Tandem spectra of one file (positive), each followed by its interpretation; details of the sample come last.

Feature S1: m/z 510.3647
(57.0340 100) [C3H5O+]; (58.0375 5); (59.0497 20) [C3H7O+]; (73.0289 4) [C3H5O2+]; (81.0705 10) [C6H9+]; (87.0441 23) [C4H7O2+]; (89.0603 6) [C4H9O2+]; (99.0815 18) [C6H11O+]; (101.0965 9) [C6H13O+]; (104.1078 6); (115.0767 11); (157.1225 45) [C9H17O2+]; (158.1277 4); (184.0754 5) [C12H10NO+]; (215.1658 4) [C12H23O3+]; (242.2887 13); (447.3552 5)
Interpretation: Ion formula probably C25H52NO9+. It comes off at 5.2 min.

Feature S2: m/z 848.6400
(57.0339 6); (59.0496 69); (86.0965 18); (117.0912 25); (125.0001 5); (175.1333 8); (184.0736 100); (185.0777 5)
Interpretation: Not annotated. It comes off at 5.2 min.

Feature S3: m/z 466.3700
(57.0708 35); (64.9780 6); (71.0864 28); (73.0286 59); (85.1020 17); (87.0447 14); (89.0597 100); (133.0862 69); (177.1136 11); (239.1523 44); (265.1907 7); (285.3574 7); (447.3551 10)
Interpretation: No confident match or formula. It comes off at 6.2 min.

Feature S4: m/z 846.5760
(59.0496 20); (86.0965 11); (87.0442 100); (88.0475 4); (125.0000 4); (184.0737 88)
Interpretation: No annotation. It comes off at 5.5 min.

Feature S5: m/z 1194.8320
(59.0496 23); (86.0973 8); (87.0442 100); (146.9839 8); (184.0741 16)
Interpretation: No annotation. It comes off at 5.8 min.

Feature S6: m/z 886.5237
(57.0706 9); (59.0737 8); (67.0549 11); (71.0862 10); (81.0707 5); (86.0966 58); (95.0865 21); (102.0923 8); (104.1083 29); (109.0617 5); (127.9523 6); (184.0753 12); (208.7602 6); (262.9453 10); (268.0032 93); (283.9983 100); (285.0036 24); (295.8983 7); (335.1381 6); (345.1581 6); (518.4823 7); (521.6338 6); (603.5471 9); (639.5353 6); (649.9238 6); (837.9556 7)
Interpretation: No confident match or formula. It comes off at 5.7 min.

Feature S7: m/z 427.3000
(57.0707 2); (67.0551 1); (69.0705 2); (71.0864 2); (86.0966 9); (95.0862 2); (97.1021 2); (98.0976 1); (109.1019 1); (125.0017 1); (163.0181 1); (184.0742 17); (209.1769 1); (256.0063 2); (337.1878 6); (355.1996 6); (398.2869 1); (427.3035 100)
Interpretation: Unassigned. It comes off at 5.6 min.

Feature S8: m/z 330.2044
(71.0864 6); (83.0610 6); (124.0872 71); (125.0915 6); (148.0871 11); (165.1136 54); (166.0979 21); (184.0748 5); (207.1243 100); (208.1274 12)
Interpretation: Not annotated. It comes off at 5.6 min.

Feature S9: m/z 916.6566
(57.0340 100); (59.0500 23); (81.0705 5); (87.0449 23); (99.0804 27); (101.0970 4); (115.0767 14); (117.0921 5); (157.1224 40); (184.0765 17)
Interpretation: Unknown. It comes off at 5.7 min.

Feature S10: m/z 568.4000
(57.0340 100) [C3H5O+]; (59.0495 21) [C3H7O+]; (87.0442 21) [C4H7O2+]; (99.0807 19) [C6H11O+]; (115.0756 15) [C6H11O2+]; (157.1225 37) [C9H17O2+]; (284.2967 5) [C18H38NO+]
Interpretation: Ion C28H58NO10+, likely [M+NH4]+ of C28H54O10; structure open. It comes off at 5.3 min.

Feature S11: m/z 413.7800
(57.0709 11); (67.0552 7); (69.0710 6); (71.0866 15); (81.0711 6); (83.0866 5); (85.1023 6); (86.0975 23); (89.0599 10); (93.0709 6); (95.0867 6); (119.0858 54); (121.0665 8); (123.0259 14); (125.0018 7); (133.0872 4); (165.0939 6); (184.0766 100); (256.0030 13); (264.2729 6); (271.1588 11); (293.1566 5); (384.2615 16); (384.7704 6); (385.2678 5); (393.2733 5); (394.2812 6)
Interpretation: Unknown. It comes off at 5.4 min.

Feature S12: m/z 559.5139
(58.9261 2); (59.0498 2) [C3H7O+]; (98.1297 2); (105.0308 1) [C5H6NaO+]; (184.0745 2); (236.2379 18) [C16H30N+]; (237.2443 2); (257.9409 2); (264.2686 11) [C18H34N+]; (265.2734 5); (295.7046 2); (384.0389 2); (398.0172 2); (451.5346 2); (559.5174 100) [C34H68N2NaO2+ (precursor)]
Interpretation: Tentatively N-[2-(hexadecanoylamino)ethyl]hexadecanamide, CCCCCCCCCCCCCCCC(=O)NCCNC(=O)CCCCCCCCCCCCCCC or a related isomer (C34H68N2O2, [M+Na]+). Another ion of the same compound would help confirm this. It comes off at 5.6 min.

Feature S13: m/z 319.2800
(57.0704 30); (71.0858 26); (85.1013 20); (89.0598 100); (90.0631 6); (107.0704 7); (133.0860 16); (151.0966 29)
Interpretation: No confident match or formula. It comes off at 5.5 min.

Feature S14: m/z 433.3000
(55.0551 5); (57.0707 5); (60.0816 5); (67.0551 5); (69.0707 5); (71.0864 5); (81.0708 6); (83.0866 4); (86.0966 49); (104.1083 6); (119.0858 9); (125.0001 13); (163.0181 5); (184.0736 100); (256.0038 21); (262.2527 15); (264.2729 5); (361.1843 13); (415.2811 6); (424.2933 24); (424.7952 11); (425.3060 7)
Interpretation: Not annotated. It comes off at 5.4 min.

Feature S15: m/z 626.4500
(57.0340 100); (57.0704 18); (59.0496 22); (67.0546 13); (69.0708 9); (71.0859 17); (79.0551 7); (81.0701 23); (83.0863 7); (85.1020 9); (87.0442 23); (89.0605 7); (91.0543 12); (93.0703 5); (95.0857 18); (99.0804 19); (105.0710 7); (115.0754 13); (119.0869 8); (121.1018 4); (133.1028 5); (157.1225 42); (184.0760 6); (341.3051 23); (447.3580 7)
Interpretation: Formula candidates: C35H65NO6P+ (100% of fragment height). It comes off at 5.4 min.

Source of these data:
Species: Homo sapiens
Mass spectrometer: Q Exactive
Preparation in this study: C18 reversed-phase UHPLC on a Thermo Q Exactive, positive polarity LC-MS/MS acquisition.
Method: C18 RP-UHPLC, positive mode, Q Exactive
Material: blood plasma
Project: ONR HumanStudy
Accession: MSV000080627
